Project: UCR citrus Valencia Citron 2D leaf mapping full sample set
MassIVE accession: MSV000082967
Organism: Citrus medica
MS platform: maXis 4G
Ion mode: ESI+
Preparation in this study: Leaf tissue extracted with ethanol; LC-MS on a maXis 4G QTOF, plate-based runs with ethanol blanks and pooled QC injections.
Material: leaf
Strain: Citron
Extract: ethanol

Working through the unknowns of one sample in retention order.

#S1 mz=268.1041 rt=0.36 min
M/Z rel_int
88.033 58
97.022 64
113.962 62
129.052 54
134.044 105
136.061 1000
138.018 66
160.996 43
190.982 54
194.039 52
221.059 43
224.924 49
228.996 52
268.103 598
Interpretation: Mass differences fit C5H8O4 to 136.061. Main product ions: 138.018 C6H4NO3+, 134.044 C4H8NO4+. C10H14N5O4+; most likely C10H13N5O4 as [M+H]+. No structure assigned. (p = 0.79)

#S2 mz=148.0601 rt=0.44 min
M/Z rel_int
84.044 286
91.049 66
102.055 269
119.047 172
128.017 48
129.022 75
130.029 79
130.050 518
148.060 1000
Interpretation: Mass differences fit H2O to 130.050, CH2O2 to 102.055, CH2O2 + H2O to 84.044. Assigned ions: 130.050 C5H8NO3+, 102.055 C4H8NO2+, 84.044 C4H6NO+. Likely glutamic acid, NC(CCC(=O)O)C(=O)O (C5H9NO4, [M+H]+). Class: Carboxylic acids and derivatives. (p = 0.86).
Possible structures for C5H9NO4 [M+H]+ (probability): glutamic acid, NC(CCC(=O)O)C(=O)O 0.86; something else 0.14

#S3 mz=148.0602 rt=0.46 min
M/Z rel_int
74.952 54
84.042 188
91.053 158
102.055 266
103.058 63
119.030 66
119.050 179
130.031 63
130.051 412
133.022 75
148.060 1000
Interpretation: Mass differences fit CH2O2 to 102.055. Ion formula probably C5H10NO4+. A better scan would help confirm this.

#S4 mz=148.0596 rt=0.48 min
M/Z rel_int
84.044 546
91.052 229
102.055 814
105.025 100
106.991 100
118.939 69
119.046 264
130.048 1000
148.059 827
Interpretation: Mass differences fit H2O to 130.048, CH2O2 + H2O to 84.044. Main product ions: 130.048 C5H8NO3+, 102.055 C4H8NO2+. Likely glutamic acid, NC(CCC(=O)O)C(=O)O (C5H9NO4, [M+H]+). (p = 0.86).
Possible structures for C5H9NO4 [M+H]+ (probability): glutamic acid, NC(CCC(=O)O)C(=O)O 0.86; something else 0.14

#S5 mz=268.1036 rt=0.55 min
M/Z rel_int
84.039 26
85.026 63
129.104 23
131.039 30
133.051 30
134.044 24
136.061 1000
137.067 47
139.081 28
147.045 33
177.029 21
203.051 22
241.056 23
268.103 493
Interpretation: Mass differences fit C5H8O4 to 136.061. Tentatively Adenosine, Nc1ncnc2c1ncn2C1OC(CO)C(O)C1O or a related isomer (C10H13N5O4, [M+H]+). (p = 0.57).
Possible structures for C10H13N5O4 [M+H]+ (probability): Adenosine, Nc1ncnc2c1ncn2C1OC(CO)C(O)C1O 0.43; something else 0.57

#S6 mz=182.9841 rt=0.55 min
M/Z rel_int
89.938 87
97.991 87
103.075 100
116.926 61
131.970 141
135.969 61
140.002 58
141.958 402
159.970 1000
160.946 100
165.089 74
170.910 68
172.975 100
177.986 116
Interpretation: Likely inorganic or metal-containing ion. A better scan would help confirm this. (p = 0.66)

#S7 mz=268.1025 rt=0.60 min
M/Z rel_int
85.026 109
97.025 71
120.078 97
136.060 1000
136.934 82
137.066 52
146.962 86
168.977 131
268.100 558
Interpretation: Mass differences fit C5H8O4 to 136.060. Tentative formulas, best first: C9H18NO8+ (43% of fragment height). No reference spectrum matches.

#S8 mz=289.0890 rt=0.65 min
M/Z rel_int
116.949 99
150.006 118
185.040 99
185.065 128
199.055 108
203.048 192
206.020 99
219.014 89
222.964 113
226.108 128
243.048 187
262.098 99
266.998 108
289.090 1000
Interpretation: Ion formula probably C10H18NaO8+. A better scan would help confirm this.

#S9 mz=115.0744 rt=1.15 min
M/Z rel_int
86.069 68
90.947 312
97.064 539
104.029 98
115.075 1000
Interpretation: Mass differences fit H2O to 97.064. C6H11O2+; most likely C6H10O2 as [M+H]+. No structure assigned. A better scan would help confirm this. (p = 0.88).
Possible structures for C6H10O2 [M+H]+ (probability): Gamma-Caprolactone, CCC1CCC(=O)O1 0.27; something else 0.73

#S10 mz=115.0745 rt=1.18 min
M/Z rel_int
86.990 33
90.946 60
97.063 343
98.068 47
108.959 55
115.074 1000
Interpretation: Mass differences fit H2O to 97.063. Ion formula C6H11O2+; adduct and structure open. A better scan would help confirm this.

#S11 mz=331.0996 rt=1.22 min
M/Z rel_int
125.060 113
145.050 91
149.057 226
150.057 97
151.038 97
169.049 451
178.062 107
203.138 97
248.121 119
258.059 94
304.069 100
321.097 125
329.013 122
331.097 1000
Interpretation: Mass differences fit C6H12O6 to 151.038. Ion formula probably C12H20NaO9+. This spectrum alone may not be enough to confirm it.

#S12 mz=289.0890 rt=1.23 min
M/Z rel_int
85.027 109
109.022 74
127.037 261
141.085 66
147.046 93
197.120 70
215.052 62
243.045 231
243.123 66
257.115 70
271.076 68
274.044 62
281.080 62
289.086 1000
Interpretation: Mass differences fit C2H6O to 243.045, C6H10O5 to 127.037. No formula scored well. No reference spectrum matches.

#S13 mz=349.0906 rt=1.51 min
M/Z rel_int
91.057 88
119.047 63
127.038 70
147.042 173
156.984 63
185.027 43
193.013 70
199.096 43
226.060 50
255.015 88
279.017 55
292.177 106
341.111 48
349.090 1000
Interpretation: Ion formula C15H18NaO8+; adduct and structure open. This ion alone may not settle the call.

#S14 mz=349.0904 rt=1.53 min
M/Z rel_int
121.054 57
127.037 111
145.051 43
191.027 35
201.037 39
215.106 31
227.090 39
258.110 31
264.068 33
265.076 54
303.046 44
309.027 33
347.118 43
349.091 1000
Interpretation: Mass differences fit C2H6O to 303.046. Ion formula probably C15H18NaO8+. A better scan would help confirm this.

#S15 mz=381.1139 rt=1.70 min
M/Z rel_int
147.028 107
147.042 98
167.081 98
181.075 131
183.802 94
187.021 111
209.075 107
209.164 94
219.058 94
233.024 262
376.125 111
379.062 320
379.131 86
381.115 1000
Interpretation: Ion formula probably C16H22NaO9+. This ion alone may not settle the call.

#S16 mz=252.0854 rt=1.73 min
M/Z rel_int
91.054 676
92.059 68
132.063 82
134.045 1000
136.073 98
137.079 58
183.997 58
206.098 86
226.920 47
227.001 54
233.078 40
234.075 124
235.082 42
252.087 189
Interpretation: Mass differences fit H2O to 234.075. Peaks explained: 234.075 C12H12NO4+, 134.045 C4H8NO4+, 91.054 C7H7+. Likely Phenylacetylaspartic acid, O=C(O)CC(NC(=O)Cc1ccccc1)C(=O)O (C12H13NO5, [M+H]+). (p = 0.87).
Possible structures for C12H13NO5 [M+H]+ (probability): Phenylacetylaspartic acid, O=C(O)CC(NC(=O)Cc1ccccc1)C(=O)O 0.87; something else 0.13

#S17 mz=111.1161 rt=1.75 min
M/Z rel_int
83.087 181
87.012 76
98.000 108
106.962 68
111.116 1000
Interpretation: Ion formula probably C8H15+. A better scan would help confirm this.

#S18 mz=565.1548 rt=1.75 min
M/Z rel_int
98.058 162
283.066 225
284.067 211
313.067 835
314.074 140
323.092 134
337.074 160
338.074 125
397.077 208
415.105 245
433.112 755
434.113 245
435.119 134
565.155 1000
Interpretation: Mass differences fit C5H8O4 to 433.112. Assigned ions: 433.112 C21H21O10+, 415.105 C14H23O14+. Ion formula C26H29O14+; adduct and structure open. (p = 0.99)

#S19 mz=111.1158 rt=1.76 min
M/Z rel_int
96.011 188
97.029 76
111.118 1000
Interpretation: Ion formula probably C8H15+. A better scan would help confirm this.

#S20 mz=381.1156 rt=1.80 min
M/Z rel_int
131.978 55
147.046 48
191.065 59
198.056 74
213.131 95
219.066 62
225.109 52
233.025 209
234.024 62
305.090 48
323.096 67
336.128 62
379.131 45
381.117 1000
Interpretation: Ion formula probably C16H22NaO9+. A better scan would help confirm this.

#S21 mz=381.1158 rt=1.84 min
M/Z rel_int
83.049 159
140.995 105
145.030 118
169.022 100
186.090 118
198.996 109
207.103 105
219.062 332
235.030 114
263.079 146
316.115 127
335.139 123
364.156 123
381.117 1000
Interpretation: Mass differences fit C6H10O5 to 219.062. Ion formula probably C16H22NaO9+. A better scan would help confirm this.

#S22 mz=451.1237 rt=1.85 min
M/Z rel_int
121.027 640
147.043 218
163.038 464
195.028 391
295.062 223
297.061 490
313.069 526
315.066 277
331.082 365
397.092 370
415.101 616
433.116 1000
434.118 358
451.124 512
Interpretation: Mass differences fit 2 H2O to 415.101, 3 H2O to 397.092. Fragment formulas: 415.101 C21H19O9+, 121.027 C7H5O2+. C21H23O11+; most likely C21H22O11 as [M+H]+. No structure assigned. (p = 0.96).
Possible structures for C21H22O11 [M+H]+ (probability): 6C-glucosyl-2-hydroxynaringenin, O=C(CC(=O)c1c(O)cc(O)c(C2OC(CO)C(O)C(O)C2O)c1O)c1ccc(O)cc1 0.41; O=C1CC(O)(c2ccc(O)cc2)Oc2c1c(O)cc(O)c2C1OC(CO)C(O)C(O)C1O 0.08; something else 0.51

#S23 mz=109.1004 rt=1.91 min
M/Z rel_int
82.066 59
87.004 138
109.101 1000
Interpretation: Ion formula C8H13+; adduct and structure open. A better scan would help confirm this.

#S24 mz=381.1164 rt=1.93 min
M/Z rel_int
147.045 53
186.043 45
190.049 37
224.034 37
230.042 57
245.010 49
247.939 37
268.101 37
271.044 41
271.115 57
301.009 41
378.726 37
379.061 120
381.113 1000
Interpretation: Ion formula probably C16H22NaO9+. A better scan would help confirm this.

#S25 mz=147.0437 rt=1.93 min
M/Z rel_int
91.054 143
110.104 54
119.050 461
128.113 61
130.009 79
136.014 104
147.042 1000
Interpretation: Ion formula C9H7O2+; adduct and structure open. A better scan would help confirm this. (p = 0.96)

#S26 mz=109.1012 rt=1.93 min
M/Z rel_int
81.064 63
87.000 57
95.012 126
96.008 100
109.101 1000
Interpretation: Ion formula probably C8H13+.

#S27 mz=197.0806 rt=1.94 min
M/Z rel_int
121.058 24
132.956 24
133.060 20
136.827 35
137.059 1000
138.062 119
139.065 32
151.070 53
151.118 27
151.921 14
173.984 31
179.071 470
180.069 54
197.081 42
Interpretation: Mass differences fit C2H4O2 to 137.059. C10H13O4+; most likely C10H12O4 as [M+H]+. No structure assigned. A better scan would help confirm this. (p = 0.84).
Possible structures for C10H12O4 [M+H]+ (probability): Xanthoxylin, COc1cc(O)c(C(C)=O)c(OC)c1 0.12; 4-acetyl-3,5-dihydroxy-6,6-dimethylcyclohexa-2,4-dien-1-one, CC(=O)C1=C(O)C(C)(C)C(=O)C=C1O 0.05; 2-acetyl-2,3,4,5-tetrahydrooxonine-6,9-dione, CC(=O)C1CCCC(=O)C=CC(=O)O1 0.04; something else 0.79

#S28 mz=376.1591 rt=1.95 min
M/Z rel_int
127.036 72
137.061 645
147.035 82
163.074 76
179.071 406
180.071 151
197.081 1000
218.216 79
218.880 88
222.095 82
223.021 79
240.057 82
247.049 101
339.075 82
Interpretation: Fragments: 197.081 C10H13O4+, 179.071 C10H11O3+. C16H26NO9+; most likely C16H22O9 as [M+NH4]+. No structure assigned. (p = 0.85).
Possible structures for C16H22O9 [M+NH4]+ (probability): COc1ccc(CCC(=O)O)c(OC2OC(CO)C(O)C(O)C2O)c1 0.11; sweroside, C=CC1C(OC2OC(CO)C(O)C(O)C2O)OC=C2C(=O)OCCC21 0.04; something else 0.85

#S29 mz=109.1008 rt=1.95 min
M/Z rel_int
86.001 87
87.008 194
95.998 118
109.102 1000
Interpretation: Ion formula C8H13+; adduct and structure open. A better scan would help confirm this.
